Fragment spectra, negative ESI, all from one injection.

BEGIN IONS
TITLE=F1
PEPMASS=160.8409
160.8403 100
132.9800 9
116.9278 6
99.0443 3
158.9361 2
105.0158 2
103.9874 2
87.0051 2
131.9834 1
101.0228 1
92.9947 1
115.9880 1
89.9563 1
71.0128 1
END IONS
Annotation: No formula scored well. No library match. tR 14.7 min. Collision energy 30.

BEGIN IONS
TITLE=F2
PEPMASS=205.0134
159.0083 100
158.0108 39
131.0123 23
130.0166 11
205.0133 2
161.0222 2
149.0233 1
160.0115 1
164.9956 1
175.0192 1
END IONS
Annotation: Losses from the precursor: C2H2O3 to 131.0123. Best ion formula, uncertain: C10H5O5-. Another ion of the same compound would help confirm this. tR 14.7 min. Collision energy 30.

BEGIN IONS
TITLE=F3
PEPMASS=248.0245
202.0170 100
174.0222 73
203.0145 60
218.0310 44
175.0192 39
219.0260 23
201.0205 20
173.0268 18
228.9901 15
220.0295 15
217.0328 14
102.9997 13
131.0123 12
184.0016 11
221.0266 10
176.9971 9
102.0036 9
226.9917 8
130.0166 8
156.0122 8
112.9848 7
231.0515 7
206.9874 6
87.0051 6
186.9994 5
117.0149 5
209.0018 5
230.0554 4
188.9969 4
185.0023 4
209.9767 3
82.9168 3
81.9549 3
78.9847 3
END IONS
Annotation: Losses from the precursor: CH2O2 to 202.0170, C2H2O3 to 174.0222. No formula scored well. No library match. tR 14.6 min. Collision energy 30.

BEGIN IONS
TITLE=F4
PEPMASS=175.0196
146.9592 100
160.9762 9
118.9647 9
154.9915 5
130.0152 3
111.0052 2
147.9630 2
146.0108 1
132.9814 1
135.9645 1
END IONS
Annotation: Likely inorganic or metal-containing ion. tR 14.6 min. Collision energy 30.

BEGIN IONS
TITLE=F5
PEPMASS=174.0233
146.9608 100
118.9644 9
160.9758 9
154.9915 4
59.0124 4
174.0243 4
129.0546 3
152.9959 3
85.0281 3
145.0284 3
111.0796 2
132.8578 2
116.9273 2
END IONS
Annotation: Likely inorganic or metal-containing ion. tR 14.7 min. Collision energy 30.

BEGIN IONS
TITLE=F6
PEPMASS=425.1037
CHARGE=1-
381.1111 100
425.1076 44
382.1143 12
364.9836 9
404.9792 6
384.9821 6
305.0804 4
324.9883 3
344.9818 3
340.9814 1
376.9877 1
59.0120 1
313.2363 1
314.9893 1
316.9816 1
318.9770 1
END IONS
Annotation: Losses from the precursor: CO2 to 381.1111. Candidate ion formulas, none certain: C26H17O6- (34% of fragment height). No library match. tR 14.7 min. Collision energy 30.

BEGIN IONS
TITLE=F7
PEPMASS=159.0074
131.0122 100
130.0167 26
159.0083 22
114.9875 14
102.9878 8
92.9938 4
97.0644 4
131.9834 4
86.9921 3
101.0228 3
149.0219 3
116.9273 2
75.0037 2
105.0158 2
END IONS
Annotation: Losses from the precursor: CO to 131.0122. Ion C9H3O3-, likely [M-H]- of C9H4O3; structure open. tR 14.7 min. Collision energy 30.

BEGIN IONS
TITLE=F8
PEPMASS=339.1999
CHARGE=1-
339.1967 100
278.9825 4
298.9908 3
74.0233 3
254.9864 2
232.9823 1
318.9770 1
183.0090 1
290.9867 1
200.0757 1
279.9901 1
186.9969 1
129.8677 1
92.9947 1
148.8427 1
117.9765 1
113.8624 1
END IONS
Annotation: Best ion formula, uncertain: C19H31O3S-. The call may need more than this one scan. tR 14.7 min. Collision energy 30.

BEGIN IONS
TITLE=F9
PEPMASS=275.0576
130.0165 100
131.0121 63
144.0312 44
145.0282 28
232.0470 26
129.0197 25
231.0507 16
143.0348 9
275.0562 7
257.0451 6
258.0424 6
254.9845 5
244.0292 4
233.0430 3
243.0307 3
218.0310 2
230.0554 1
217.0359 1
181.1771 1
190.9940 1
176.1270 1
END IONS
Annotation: Reads as nickel adduct ion (NiC12H15N3O-). tR 14.7 min. Collision energy 30.

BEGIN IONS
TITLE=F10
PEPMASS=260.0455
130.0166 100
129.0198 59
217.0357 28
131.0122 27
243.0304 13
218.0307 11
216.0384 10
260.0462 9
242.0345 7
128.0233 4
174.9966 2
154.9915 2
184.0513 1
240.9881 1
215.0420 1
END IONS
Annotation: No formula scored well. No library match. tR 14.6 min. Collision energy 30.

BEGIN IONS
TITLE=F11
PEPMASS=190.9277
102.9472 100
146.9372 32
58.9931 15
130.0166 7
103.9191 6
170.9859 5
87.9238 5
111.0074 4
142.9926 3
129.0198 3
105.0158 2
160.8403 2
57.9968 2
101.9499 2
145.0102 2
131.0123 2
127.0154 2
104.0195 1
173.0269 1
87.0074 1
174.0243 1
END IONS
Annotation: Likely inorganic or metal-containing ion. tR 14.6 min. Collision energy 30.

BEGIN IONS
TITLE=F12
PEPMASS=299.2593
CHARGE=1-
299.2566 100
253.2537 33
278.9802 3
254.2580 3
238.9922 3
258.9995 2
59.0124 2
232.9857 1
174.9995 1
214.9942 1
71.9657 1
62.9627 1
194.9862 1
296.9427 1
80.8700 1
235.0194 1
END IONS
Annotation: Composition C18H35O3-; not identified further. tR 14.7 min. Collision energy 30.

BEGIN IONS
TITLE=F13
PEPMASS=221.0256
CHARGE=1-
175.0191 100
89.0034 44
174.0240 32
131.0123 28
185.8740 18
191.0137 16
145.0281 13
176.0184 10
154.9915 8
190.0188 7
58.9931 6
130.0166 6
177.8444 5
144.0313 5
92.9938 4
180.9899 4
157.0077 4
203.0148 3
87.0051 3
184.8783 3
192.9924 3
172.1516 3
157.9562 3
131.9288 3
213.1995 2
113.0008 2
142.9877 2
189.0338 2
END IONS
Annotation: Losses from the precursor: CH2O to 191.0137, CH2O2 to 175.0191. No formula scored well. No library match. tR 14.7 min. Collision energy 30.

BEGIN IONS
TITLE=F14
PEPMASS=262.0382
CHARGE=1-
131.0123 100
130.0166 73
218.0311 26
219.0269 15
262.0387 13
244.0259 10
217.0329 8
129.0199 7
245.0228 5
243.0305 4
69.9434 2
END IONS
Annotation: Likely metal adduct ion. tR 14.7 min. Collision energy 30.

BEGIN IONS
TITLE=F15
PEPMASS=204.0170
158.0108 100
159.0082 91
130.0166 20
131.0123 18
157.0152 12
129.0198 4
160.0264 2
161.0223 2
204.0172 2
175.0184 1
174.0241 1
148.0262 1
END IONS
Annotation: Losses from the precursor: CH2O2 to 158.0108, C2H2O3 to 130.0166. No formula scored well. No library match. tR 14.6 min. Collision energy 30.

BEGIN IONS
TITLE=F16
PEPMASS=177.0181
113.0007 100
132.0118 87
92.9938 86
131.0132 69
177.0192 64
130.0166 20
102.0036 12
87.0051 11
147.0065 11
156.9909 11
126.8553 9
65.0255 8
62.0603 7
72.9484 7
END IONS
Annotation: Losses from the precursor: CH2O to 147.0065, CH2O2 + H2O to 113.0007. No formula scored well. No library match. tR 14.7 min. Collision energy 30.

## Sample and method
Sample origin: Homo sapiens
Acquired on: Agilent 6545 QTOF
Preparation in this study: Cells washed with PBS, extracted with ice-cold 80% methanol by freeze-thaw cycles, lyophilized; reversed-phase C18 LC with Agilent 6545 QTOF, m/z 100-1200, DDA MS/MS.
Sample metadata: extract: 80% methanol; strain: MDA-MB-231; material: breast cancer cells; genotype: KDM2B knockdown (shKDM2B); chromatography: Reversed phase; Agilent InfityLab Poroshell 120 SB-C18 (100 x 2.1mm, 2.7um)
Title: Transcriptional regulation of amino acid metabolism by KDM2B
